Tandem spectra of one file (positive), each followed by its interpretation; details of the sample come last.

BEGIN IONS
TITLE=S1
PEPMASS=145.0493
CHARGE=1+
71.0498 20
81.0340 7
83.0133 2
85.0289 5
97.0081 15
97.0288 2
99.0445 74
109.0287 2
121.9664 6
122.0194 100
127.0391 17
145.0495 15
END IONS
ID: The ion is C6H9O4+. RT 959 s.

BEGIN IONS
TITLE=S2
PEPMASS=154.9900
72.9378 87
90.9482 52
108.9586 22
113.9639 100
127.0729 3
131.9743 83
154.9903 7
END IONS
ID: Likely inorganic or metal-containing ion. RT 960 s.

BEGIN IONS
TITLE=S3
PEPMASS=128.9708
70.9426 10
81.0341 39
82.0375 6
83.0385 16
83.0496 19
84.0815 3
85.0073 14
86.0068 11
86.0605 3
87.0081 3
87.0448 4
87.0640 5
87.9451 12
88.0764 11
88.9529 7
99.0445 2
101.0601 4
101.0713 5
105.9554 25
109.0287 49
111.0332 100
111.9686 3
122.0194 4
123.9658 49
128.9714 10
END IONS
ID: Unassigned. RT 961 s.

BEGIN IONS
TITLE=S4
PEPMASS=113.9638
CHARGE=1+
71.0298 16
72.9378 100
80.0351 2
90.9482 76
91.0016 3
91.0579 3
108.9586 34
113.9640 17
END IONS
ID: Reads as iron adduct ion (FeC2H4NO+). RT 959 s.

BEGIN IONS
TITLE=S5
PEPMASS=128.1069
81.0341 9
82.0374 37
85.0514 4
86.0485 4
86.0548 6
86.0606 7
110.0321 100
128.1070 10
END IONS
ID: Ion formula probably C7H14NO+. Some main peaks are unassigned, so the spectrum may be mixed. RT 958 s.

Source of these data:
Acquired on: Q Exactive
Run type: blank
Data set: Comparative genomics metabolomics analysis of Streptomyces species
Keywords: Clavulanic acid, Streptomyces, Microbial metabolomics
